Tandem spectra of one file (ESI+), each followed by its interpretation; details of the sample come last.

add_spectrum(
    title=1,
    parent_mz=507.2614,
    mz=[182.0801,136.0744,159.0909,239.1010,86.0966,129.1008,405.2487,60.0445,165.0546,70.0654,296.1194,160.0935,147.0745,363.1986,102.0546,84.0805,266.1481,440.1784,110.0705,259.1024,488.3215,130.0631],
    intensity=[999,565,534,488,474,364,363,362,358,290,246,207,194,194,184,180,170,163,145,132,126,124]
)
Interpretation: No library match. Formula: undetermined. Low-mass fragments fit 102.0546 C4H8NO2+, 86.0966 C5H12N+, 84.0805 C5H10N+, 70.0654 C4H8N+, 60.0445 C2H6NO+. Often a marker: 86.0966 (leucine or isoleucine immonium), 84.0805 (lysine or pipecolate immonium), 70.0654 (proline immonium); isomers are possible.

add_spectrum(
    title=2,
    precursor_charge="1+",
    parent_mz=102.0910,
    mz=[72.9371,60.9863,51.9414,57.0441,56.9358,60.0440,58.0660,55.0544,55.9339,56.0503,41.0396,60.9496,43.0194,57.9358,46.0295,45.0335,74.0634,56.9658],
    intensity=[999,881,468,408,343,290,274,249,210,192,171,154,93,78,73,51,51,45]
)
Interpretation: Ion formula probably C5H12NO+. This scan alone may not settle the call. Much of the strong signal is not assigned to this ion.

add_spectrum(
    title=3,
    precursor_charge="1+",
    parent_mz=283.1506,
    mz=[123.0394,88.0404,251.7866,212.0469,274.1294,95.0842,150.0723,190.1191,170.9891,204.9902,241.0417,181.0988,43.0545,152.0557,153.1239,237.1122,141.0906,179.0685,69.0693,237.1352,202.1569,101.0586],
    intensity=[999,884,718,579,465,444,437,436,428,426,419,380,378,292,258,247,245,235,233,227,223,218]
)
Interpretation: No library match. Formula: undetermined. Low-mass fragments fit 88.0404 C3H6NO2+, 69.0693 C5H9+, 43.0545 C3H7+.

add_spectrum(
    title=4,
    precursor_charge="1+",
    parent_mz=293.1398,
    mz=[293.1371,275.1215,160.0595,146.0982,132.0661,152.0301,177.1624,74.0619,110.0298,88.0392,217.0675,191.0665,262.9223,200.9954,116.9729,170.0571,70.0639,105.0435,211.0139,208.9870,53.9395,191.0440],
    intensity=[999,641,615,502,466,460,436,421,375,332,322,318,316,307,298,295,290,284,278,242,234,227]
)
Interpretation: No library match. Formula: undetermined. Low-mass fragments fit 132.0661 C5H10NO3+, 88.0392 C3H6NO2+, 70.0639 C4H8N+. Often a marker: 70.0639 (proline immonium); isomers are possible.

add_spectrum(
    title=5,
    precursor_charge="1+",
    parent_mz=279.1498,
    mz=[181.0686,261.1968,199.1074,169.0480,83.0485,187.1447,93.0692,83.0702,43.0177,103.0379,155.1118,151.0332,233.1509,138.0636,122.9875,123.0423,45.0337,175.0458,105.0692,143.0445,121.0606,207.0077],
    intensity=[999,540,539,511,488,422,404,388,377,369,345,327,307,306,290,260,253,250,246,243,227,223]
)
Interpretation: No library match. Formula: undetermined. Low-mass fragments fit 93.0692 C7H9+, 45.0337 C2H5O+, 43.0177 C2H3O+.

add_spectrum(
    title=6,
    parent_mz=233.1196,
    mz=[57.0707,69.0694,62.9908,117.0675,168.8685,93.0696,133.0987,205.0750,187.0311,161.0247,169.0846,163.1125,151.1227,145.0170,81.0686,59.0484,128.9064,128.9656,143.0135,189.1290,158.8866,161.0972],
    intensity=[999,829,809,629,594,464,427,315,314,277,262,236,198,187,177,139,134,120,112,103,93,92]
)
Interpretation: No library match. Ranked ion formulas (unconfirmed): C11H21O3S+ (score 0.26, explains 46%). Neutral losses: CO2 to 189.1290. Low-mass fragments fit 163.1125 C11H15O+, 69.0694 C5H9+, 59.0484 C3H7O+, 57.0707 C4H9+.

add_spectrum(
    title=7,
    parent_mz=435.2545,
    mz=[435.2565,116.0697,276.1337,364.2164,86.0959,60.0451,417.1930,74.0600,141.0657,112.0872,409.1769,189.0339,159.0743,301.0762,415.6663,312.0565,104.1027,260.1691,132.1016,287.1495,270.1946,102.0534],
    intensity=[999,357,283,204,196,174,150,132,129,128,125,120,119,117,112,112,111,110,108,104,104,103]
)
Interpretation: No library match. Formula: undetermined. Low-mass fragments fit 116.0697 C5H10NO2+, 86.0959 C5H12N+, 74.0600 C3H8NO+, 60.0451 C2H6NO+. Often a marker: 86.0959 (leucine or isoleucine immonium); isomers are possible.

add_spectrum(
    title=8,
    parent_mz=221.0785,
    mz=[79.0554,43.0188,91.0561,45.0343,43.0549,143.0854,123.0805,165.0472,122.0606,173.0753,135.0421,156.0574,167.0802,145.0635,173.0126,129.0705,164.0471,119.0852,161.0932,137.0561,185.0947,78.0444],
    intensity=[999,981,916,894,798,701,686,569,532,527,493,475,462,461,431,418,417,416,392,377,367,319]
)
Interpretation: Ion formula probably C10H14NaO4+.
Annotated peaks: 43.0188 C2H3O+ | 43.0549 C3H7+ | 45.0343 C2H5O+ | 119.0852 C9H11+ | 123.0805 C8H11O+ loss of C2H3NaO3 | 129.0705 C10H9+ loss of H5NaO4 | 135.0421 C6H8NaO2+ loss of C4H6O2 | 137.0561 C6H10NaO2+ loss of C4H4O2 | 145.0635 C10H9O+ loss of H5NaO3

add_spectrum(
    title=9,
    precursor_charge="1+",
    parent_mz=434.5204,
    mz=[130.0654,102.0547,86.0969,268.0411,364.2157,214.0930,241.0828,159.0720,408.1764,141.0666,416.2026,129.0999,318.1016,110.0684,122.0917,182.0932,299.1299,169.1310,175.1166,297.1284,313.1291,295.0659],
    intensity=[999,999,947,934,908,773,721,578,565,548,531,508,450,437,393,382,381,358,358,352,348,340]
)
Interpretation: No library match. Formula: undetermined. Low-mass fragments fit 130.0654 C9H8N+, 102.0547 C4H8NO2+, 86.0969 C5H12N+. Often a marker: 130.0654 (indole methylene), 86.0969 (leucine or isoleucine immonium); isomers are possible.

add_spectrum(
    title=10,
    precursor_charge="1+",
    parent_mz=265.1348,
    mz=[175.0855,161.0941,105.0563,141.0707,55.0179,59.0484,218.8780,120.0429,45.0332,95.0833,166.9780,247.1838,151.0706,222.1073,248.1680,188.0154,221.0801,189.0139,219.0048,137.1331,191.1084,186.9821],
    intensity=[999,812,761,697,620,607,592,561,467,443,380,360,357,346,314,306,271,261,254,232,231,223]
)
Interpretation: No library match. Formula: undetermined. Low-mass fragments fit 141.0707 C11H9+, 137.1331 C10H17+, 59.0484 C3H7O+, 55.0179 C3H3O+, 45.0332 C2H5O+.

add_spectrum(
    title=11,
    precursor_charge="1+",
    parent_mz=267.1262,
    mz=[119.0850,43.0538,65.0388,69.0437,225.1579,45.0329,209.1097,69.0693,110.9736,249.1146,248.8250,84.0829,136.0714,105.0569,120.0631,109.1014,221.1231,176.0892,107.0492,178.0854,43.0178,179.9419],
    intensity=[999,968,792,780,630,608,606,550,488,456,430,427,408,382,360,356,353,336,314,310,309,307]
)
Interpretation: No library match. Ranked ion formulas (unconfirmed): C14H20ClN2O+ (score 0.64, explains 68%). Top candidate: [M+H]+ of C14H19ClN2O. Under C14H20ClN2O+: assigned ions: 249.1146 C14H18ClN2+, 209.1097 C13H18Cl+, 119.0850 C9H11+, 110.9736 C4ClN2+, 109.1014 C8H13+, 107.0492 C7H7O+, 69.0693 C5H9+, 69.0437 C3H5N2+, 65.0388 C5H5+, 45.0329 C2H5O+, 43.0538 C3H7+, 43.0178 C2H3O+. Neutral losses: H2O to 249.1146.

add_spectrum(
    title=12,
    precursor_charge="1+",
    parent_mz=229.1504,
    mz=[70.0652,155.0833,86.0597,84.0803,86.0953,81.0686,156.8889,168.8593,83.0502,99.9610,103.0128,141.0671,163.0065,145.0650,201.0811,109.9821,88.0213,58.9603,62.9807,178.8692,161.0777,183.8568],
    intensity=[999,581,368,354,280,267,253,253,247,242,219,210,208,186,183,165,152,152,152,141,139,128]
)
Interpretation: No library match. Formula: undetermined. Low-mass fragments fit 86.0953 C5H12N+. Often a marker: 86.0953 (leucine or isoleucine immonium); isomers are possible.

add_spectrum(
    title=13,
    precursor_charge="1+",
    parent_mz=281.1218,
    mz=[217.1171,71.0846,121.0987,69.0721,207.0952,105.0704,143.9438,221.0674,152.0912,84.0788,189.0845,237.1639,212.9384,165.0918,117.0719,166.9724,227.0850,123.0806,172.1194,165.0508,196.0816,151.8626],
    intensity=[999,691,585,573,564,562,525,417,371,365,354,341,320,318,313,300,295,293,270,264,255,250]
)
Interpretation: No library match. Formula: undetermined. Low-mass fragments fit 105.0704 C8H9+, 71.0846 C5H11+.

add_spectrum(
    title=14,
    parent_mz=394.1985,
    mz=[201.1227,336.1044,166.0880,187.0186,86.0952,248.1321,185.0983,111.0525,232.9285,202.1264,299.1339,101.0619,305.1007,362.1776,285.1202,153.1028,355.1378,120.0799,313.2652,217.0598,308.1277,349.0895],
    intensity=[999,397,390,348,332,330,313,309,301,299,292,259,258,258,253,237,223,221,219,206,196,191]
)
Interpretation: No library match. Formula: undetermined. Low-mass fragments fit 153.1028 C8H13N2O+, 86.0952 C5H12N+. Often a marker: 86.0952 (leucine or isoleucine immonium); isomers are possible.

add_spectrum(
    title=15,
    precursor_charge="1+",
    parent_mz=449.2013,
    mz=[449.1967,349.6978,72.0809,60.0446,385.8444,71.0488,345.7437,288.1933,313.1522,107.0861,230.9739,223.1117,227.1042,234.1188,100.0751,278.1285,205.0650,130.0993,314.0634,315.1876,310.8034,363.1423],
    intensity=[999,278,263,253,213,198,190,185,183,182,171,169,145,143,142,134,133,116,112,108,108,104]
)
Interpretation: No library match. Formula: undetermined. Low-mass fragments fit 107.0861 C8H11+, 72.0809 C4H10N+, 60.0446 C2H6NO+.

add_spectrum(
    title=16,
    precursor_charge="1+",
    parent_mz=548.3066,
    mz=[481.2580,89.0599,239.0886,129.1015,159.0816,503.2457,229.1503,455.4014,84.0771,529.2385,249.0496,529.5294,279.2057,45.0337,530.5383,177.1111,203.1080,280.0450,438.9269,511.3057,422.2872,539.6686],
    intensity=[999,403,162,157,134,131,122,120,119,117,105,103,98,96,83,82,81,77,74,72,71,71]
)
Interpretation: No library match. Formula: undetermined. Neutral losses: C2H7N to 503.2457. Low-mass fragments fit 89.0599 C4H9O2+, 45.0337 C2H5O+. Often a marker: 89.0599 (polyethylene glycol unit); isomers are possible.

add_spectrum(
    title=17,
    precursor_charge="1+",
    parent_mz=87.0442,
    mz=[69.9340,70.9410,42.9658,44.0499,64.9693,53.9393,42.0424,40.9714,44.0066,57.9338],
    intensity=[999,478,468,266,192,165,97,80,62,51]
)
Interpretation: Ion C4H7O2+, likely [M+H]+ of C4H6O2; structure open. Much of the strong signal is not assigned to this ion.

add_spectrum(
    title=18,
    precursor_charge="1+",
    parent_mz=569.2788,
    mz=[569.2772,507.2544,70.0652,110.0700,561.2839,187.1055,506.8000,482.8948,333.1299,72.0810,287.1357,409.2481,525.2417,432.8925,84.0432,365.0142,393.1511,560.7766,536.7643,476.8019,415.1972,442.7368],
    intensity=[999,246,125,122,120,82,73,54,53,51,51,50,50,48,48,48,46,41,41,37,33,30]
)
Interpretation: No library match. Formula: undetermined. Low-mass fragments fit 72.0810 C4H10N+, 70.0652 C4H8N+. Often a marker: 70.0652 (proline immonium); isomers are possible.

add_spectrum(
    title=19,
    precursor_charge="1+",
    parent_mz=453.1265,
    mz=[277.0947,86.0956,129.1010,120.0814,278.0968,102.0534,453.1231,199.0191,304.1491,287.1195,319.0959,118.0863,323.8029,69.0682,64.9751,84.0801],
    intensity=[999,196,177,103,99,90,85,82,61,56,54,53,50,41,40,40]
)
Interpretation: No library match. Formula: undetermined. Neutral losses: C6H8O6 to 277.0947. Low-mass fragments fit 120.0814 C8H10N+, 118.0863 C5H12NO2+, 86.0956 C5H12N+. Often a marker: 86.0956 (leucine or isoleucine immonium); isomers are possible.

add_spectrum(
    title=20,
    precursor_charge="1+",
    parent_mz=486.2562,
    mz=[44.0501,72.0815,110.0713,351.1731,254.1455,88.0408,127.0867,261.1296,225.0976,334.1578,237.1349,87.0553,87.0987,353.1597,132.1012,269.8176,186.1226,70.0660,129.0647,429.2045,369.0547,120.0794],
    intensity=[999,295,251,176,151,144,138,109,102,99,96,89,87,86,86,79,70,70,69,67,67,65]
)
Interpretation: Ion formula probably C21H36N5O8+. This spectrum alone may not be enough to confirm it.
Annotated peaks: 44.0501 C2H6N+ | 70.0660 C4H8N+ | 72.0815 C4H10N+ | 87.0553 C3H7N2O+ | 110.0713 C5H8N3+ | 127.0867 C6H11N2O+ | 132.1012 C6H14NO2+ | 186.1226 C8H16N3O2+ | 237.1349 C11H17N4O2+ | 254.1455 C7H20N5O5+ | 351.1731 C14H27N2O8+

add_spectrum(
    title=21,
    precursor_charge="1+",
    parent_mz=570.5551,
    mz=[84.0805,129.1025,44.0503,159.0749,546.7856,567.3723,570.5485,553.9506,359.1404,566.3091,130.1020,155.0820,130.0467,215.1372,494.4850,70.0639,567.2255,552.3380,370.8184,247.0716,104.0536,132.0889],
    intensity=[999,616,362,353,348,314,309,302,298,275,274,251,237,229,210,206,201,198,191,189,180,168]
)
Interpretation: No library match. Formula: undetermined. Low-mass fragments fit 84.0805 C5H10N+, 70.0639 C4H8N+, 44.0503 C2H6N+. Often a marker: 84.0805 (lysine or pipecolate immonium), 70.0639 (proline immonium); isomers are possible.

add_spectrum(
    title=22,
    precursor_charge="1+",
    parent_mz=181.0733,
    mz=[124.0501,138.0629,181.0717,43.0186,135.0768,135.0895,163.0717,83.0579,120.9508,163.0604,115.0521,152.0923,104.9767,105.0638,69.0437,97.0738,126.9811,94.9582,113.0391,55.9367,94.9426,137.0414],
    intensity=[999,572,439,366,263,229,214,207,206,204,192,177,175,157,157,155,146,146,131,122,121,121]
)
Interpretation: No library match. Formula: undetermined. Low-mass fragments fit 113.0391 C9H5+, 43.0186 C2H3O+.

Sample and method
Organism: Homo sapiens
Instrument: 6545 Q-TOF LC/MS
Dataset: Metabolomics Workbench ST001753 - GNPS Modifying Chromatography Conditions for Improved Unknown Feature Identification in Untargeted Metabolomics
